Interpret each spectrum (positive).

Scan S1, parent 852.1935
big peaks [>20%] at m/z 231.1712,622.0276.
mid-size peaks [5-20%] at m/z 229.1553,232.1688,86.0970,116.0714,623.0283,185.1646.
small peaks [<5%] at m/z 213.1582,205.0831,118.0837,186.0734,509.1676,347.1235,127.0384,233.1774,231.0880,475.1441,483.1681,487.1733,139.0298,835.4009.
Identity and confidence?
Fragments with one fitting formula: 116.0714 C5H10NO2+, 86.0970 C5H12N+. Formula: undetermined. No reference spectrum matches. tR 139 s.

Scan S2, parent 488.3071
big peaks [>20%] at m/z 215.1370,246.1804 [C11H24N3O3+],197.1262 [C8H15N5O+•],147.1171 [C11H15+],102.0589,188.0718,129.1045,243.1318 [C9H17N5O3+•].
mid-size peaks [5-20%] at m/z 185.1608,488.3061 [C22H42N5O7+ (precursor)],86.0980,130.0784 [C10H10+•],148.0575,84.0833,216.1422,185.0998,229.1496,254.1084 [C6H16N5O6+],110.0740,216.1193,177.0683,215.0828.
Best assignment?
Likely formula C22H41N5O7 ([M+H]+, ion C22H42N5O7+). A better scan would help confirm this. Confidence 0.84. tR 147 s.
Ranked candidates for C22H41N5O7 [M+H]+: 7% CC(C)CC(NC(=O)C(N)CCC(=O)O)C(=O)NC(C(=O)NC(CCCCN)C(=O)O)C(C)C (in silico); 5% CCC(C)C(NC(=O)C(N)CCC(=O)O)C(=O)NC(C(=O)NC(CCCCN)C(=O)O)C(C)C (in silico); 88% other

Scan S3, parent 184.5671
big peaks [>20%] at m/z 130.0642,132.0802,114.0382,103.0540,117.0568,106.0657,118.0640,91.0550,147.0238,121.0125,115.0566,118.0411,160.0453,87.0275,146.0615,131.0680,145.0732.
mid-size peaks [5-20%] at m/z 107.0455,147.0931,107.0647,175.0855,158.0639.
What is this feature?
Formula: undetermined. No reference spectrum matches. tR 156 s.

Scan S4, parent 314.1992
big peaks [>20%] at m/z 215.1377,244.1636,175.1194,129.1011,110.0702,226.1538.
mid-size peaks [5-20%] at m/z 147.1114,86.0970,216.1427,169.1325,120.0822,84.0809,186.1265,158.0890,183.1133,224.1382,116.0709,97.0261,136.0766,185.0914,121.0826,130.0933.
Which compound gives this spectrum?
Fragments with one fitting formula: 86.0970 C5H12N+, 84.0809 C5H10N+. Possible markers: 86.0970 (leucine or isoleucine immonium). Formula: undetermined. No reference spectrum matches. tR 158 s.

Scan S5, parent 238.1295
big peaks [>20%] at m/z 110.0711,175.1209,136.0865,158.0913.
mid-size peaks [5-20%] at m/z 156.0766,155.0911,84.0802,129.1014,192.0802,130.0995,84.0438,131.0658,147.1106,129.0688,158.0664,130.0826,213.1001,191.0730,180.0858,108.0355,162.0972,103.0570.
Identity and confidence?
Fragments with one fitting formula: 158.0913 C6H12N3O2+, 136.0865 C7H10N3+, 129.0688 C10H9+, 110.0711 C5H8N3+, 84.0802 C5H10N+. Possible markers: 110.0711 (histidine immonium). Formula: undetermined. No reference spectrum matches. tR 158 s.

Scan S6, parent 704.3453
big peaks [>20%] at m/z 173.0915 [C7H13N2O3+],228.1338 [C10H18N3O3+],274.1397,329.1794,126.0547 [C6H8NO2+],204.0851,200.1379,532.2582.
mid-size peaks [5-20%] at m/z 431.2147,211.1086 [C10H15N2O3+],311.1721 [C14H23N4O4+],533.2627 [C26H37N4O8+],330.1853,301.1927,432.2103,270.1383,275.1358,186.0739,174.0930,312.1607,398.2090,171.1122 [C8H15N2O2+].
Annotation?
Likely formula C29H49N7O13 ([M+H]+, ion C29H50N7O13+). Likely class: Carboxylic acids and derivatives. Confidence 0.87. tR 159 s.

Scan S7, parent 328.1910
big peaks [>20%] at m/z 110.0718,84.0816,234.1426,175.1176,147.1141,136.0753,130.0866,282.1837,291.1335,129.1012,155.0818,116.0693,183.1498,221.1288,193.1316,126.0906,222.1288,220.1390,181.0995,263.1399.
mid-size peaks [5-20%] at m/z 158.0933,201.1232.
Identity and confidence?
Fragments with one fitting formula: 130.0866 C6H12NO2+, 84.0816 C5H10N+. Possible markers: 84.0816 (lysine or pipecolate immonium). Formula: undetermined. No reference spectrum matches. tR 160 s.

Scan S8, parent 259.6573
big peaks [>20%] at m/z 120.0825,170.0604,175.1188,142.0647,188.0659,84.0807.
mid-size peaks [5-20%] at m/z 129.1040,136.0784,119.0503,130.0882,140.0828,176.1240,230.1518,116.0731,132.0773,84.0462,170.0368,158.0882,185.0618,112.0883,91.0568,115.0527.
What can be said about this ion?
Formula: undetermined. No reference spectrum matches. tR 168 s.

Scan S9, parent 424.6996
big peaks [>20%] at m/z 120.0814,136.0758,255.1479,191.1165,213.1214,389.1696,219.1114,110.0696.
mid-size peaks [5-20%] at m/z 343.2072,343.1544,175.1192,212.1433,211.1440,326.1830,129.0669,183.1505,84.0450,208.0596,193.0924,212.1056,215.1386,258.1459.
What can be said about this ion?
Fragments with one fitting formula: 136.0758 C8H10NO+, 120.0814 C8H10N+, 84.0450 C4H6NO+. Possible markers: 136.0758 (tyrosine immonium), 120.0814 (phenylalanine immonium). Formula: undetermined. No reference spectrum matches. tR 169 s.

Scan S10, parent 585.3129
big peaks [>20%] at m/z 310.1740,213.1238 [C10H17N2O3+],309.1784,230.1384 [C11H20NO4+],337.1741 [C17H25N2O5+],248.1521 [C14H20N2O2+•],549.2964,212.1302 [C14H16N2+•],531.2821 [C27H39N4O7+ (3 H2O lost)],261.1585 [C15H21N2O2+],311.1776,126.0584,195.1114,291.1712 [C16H23N2O3+],319.1606 [C12H23N4O6+].
mid-size peaks [5-20%] at m/z 289.1510 [C11H21N4O5+],194.1181 [C11H16NO2+],175.1181 [C6H15N4O2+],199.1089,188.0737,116.0702 [C5H10NO2+],197.1253 [C5H17N4O4+].
Identity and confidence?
Likely formula C27H44N4O10 ([M+H]+, ion C27H45N4O10+). A better scan would help confirm this. Confidence 0.77. tR 172 s.

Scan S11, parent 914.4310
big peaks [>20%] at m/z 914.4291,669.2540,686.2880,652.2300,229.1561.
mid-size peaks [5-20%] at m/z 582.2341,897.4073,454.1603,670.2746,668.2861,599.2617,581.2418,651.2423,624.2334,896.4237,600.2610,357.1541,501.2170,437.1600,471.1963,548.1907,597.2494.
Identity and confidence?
Precursor loses NH3 to 897.4073, H2O to 896.4237. Formula: undetermined. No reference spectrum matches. tR 175 s.

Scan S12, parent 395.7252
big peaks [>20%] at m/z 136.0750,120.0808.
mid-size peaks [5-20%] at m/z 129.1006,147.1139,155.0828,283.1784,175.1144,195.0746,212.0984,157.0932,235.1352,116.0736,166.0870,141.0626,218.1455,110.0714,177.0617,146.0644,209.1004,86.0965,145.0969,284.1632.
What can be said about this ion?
Fragments with one fitting formula: 166.0870 C9H12NO2+, 145.0969 C6H13N2O2+, 120.0808 C8H10N+, 86.0965 C5H12N+. Possible markers: 120.0808 (phenylalanine immonium). Formula: undetermined. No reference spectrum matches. tR 176 s.

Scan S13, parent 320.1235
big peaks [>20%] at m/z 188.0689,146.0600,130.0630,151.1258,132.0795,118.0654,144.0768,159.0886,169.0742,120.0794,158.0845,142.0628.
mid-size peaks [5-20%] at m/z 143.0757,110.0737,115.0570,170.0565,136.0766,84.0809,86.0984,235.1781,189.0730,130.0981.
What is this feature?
The ion is C15H18N3O5+. A better scan would help confirm this. tR 179 s.

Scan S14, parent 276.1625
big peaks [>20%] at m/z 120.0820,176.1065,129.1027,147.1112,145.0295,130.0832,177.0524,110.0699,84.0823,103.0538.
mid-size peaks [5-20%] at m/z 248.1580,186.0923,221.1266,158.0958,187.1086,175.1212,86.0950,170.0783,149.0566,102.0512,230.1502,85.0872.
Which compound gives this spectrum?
Formula: undetermined. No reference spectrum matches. tR 180 s.

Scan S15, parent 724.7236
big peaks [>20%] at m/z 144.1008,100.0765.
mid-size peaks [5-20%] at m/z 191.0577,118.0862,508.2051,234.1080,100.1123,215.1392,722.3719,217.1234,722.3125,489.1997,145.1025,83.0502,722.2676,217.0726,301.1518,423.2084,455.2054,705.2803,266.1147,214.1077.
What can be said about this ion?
Fragments with one fitting formula: 118.0862 C5H12NO2+, 100.1123 C6H14N+, 100.0765 C5H10NO+. Formula: undetermined. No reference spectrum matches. tR 181 s.

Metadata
Source: Mus musculus
Instrument: maXis
Sample: extract: methanol-water (7:3); material: caecum; method: C18 reverse phase, ESI positive, maXis Impact HD; background: antibiotic treated (ampicillin, vancomycin, neomycin, metronidazole); treatment: gavage of phenylalanocholic, leucocholic and tyrosocholic acid mix; health: healthy
Study: Antibiotic Mice All Tissue
Tags: Antibiotics, Bile Acids, Mice tissue
